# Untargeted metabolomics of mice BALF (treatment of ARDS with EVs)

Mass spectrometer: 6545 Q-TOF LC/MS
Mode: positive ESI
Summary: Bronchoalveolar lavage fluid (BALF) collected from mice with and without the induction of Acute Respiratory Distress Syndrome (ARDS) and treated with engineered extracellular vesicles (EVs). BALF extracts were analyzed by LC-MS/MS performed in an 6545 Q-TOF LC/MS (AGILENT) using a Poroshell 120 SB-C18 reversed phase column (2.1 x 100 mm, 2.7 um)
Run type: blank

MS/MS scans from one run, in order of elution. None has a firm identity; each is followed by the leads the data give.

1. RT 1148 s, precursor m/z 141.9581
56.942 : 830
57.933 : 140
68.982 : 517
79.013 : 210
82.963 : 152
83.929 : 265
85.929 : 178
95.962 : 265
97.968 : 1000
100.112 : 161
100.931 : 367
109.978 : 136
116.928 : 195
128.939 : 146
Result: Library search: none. Formula: undetermined. Losses from the precursor: CO2 to 97.968.

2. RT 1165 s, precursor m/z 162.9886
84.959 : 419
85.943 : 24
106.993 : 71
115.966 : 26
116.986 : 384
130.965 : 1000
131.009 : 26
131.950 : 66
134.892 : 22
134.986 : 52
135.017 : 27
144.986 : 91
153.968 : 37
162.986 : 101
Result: Reads as inorganic or metal-containing ion. (p = 0.80)

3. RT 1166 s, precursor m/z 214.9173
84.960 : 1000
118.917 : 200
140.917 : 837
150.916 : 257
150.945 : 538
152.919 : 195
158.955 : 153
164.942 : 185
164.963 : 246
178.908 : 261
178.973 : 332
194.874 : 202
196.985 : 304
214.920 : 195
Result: Reads as inorganic or metal-containing ion. A better scan would help confirm this. (p = 0.75)

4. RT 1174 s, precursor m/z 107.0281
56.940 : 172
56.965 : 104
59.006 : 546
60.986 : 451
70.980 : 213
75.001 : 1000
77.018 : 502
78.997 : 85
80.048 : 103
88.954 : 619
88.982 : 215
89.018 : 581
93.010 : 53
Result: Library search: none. Formula: undetermined. Losses from the precursor: H2O to 89.018, CH2O to 77.018, CH4O to 75.001, C2H6O to 60.986.

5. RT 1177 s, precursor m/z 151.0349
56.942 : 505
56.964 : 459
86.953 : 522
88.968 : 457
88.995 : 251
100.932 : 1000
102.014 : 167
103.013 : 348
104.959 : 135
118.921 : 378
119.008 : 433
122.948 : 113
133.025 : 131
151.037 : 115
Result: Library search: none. Formula: undetermined. Losses from the precursor: H2O to 133.025, CH4O to 119.008.

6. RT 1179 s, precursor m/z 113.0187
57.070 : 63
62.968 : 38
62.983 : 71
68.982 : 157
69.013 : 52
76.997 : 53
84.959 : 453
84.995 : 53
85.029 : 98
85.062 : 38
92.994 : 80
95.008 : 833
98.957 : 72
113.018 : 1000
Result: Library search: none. Formula: undetermined. Losses from the precursor: H2O to 95.008.

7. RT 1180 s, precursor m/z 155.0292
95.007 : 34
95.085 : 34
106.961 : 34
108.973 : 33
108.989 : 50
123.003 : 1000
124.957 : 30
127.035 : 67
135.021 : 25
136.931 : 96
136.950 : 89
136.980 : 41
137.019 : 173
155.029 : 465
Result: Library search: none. Ranked ion formulas (unconfirmed): C4H12O2PS+ (40% of fragment height). Losses from the precursor: H2O to 137.019, CH4O to 123.003.

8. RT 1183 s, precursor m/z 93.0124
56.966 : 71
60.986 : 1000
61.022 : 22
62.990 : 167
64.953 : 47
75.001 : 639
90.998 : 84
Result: Likely formula CH4N2OS ([M+H]+, ion CH5N2OS+). (p = 0.83).
Candidates for CH4N2OS [M+H]+, with the chance of each: 0.11 hydroxythiourea, NC(=S)NO; 0.07 diazenyl-methyl-oxidosulfanium, C[S+]([O-])N=N; 0.04 hydroxy (1E)-N-aminomethanimidothioate, NN=CSO; 0.03 hydroxy carbamimidothioate, N=C(N)SO; 0.03 methoxysulfanyldiazene, COSN=N; 0.72 not listed

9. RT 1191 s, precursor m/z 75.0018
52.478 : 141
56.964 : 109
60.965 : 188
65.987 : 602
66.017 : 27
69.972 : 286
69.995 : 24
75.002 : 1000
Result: Reads as inorganic or metal-containing ion. (p = 0.80)

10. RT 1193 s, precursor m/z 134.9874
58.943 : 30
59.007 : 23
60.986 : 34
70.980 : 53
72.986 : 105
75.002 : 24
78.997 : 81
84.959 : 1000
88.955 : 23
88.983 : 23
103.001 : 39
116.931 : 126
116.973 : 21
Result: Reads as inorganic or metal-containing ion. (p = 0.80)

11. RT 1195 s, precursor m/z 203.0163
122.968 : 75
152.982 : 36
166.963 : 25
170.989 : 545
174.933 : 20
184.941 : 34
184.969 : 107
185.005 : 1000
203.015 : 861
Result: Ion formula probably C5H8NaO7+. This spectrum alone may not be enough to confirm it. (p = 0.74).
Peak assignments: 203.015: precursor; 185.005: C5H6NaO6+ loss of H2O; 170.989: C4H4NaO6+ loss of CH4O
Candidates for C5H8O7 [M+Na]+, with the chance of each: 0.08 COC(O)(C(=O)O)C(O)C(=O)O (in silico); 0.04 COC(=O)C(O)C(O)(O)C(=O)O (in silico); 0.88 not listed

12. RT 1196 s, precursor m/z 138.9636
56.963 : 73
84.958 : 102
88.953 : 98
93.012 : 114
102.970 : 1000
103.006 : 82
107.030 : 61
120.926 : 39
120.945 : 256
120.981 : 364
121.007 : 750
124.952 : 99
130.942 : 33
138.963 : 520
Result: Reads as inorganic or metal-containing ion. (p = 0.80)

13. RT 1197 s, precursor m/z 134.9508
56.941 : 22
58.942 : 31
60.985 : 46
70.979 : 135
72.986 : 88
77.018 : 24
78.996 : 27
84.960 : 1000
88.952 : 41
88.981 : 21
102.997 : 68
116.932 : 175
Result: Reads as inorganic or metal-containing ion. (p = 0.80)

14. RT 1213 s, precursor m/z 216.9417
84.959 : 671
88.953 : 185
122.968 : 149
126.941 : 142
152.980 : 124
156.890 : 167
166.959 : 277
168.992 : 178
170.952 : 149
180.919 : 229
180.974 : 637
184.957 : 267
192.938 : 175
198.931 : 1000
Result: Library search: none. Formula: undetermined. Losses from the precursor: H2O to 198.931, 2 H2O to 180.919.

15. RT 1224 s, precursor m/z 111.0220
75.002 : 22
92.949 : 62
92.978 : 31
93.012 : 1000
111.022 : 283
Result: Likely formula CH6N2O2S ([M+H]+, ion CH7N2O2S+). (p = 0.82)

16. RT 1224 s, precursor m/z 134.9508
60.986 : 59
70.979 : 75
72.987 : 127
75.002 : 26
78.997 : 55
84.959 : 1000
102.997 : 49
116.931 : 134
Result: Reads as inorganic or metal-containing ion. (p = 0.80)

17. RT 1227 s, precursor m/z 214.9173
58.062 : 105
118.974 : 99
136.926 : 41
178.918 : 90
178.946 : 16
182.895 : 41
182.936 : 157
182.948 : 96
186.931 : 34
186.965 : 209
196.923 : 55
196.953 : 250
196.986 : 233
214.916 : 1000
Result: Reads as inorganic or metal-containing ion. A better scan would help confirm this. (p = 0.76)

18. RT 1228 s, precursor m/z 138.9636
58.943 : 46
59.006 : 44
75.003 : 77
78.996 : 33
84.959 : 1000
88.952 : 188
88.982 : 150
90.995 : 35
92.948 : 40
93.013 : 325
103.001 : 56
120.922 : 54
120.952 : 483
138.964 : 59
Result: Reads as inorganic or metal-containing ion. (p = 0.80)

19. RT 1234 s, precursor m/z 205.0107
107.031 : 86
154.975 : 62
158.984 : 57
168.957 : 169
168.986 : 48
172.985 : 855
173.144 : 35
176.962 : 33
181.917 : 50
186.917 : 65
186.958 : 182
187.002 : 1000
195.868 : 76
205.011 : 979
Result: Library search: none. Ranked ion formulas (unconfirmed): C3H10O8P+ (44% of fragment height). Top candidate: [M+H]+ of C3H9O8P. If C3H10O8P+: fragment formulas: 187.002 C3H8O7P+, 172.985 C2H6O7P+, 154.975 C2H4O6P+. Losses from the precursor: CH4O to 172.985.

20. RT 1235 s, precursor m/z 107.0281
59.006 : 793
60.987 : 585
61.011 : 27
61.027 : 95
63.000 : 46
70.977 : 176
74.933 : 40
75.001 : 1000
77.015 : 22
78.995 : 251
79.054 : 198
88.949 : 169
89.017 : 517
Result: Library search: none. Formula: undetermined. Losses from the precursor: H2O to 89.017, CH4O to 75.001, C2H6O to 60.987.

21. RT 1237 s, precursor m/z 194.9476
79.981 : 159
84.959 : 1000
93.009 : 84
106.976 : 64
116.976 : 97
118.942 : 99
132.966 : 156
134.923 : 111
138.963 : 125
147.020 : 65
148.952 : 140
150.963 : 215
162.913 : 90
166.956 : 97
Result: Reads as inorganic or metal-containing ion. A better scan would help confirm this. (p = 0.72)

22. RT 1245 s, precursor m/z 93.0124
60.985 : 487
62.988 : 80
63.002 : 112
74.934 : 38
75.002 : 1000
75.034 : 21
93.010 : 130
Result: Likely formula CH4N2OS ([M+H]+, ion CH5N2OS+). (p = 0.84).
Candidates for CH4N2OS [M+H]+, with the chance of each: 0.11 hydroxythiourea, NC(=S)NO; 0.07 diazenyl-methyl-oxidosulfanium, C[S+]([O-])N=N; 0.04 hydroxy (1E)-N-aminomethanimidothioate, NN=CSO; 0.03 hydroxy carbamimidothioate, N=C(N)SO; 0.03 methoxysulfanyldiazene, COSN=N; 0.72 not listed

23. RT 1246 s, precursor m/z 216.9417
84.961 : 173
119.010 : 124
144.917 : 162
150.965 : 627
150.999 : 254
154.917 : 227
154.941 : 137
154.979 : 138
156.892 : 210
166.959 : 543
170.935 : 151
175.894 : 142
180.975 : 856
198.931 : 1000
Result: Reads as inorganic or metal-containing ion. A better scan would help confirm this. (p = 0.63)

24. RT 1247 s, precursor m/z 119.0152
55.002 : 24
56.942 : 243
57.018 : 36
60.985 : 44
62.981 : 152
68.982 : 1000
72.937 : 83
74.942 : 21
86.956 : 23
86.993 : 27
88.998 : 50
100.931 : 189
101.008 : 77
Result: Reads as inorganic or metal-containing ion. (p = 0.80)

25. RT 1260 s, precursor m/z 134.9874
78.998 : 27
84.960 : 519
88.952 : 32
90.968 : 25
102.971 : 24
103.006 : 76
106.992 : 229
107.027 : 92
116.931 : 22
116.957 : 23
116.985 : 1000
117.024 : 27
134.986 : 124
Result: Reads as inorganic or metal-containing ion. (p = 0.80)

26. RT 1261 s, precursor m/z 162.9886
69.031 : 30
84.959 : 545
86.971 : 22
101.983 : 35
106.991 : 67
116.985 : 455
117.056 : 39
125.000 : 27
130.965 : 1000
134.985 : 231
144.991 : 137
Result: Reads as inorganic or metal-containing ion. (p = 0.80)

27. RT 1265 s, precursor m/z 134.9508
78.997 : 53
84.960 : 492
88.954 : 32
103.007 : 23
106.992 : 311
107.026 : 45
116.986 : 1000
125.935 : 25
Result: Reads as inorganic or metal-containing ion. (p = 0.80)

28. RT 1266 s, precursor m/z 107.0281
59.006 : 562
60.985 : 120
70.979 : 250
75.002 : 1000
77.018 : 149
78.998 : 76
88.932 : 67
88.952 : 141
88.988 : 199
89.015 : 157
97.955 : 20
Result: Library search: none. Formula: undetermined. Losses from the precursor: CH2O to 77.018, CH4O to 75.002.

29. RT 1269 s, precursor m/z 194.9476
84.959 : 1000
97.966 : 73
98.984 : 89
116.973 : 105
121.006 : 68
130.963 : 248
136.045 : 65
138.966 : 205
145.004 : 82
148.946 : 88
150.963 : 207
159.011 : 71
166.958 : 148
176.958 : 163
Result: Reads as inorganic or metal-containing ion. A better scan would help confirm this. (p = 0.67)
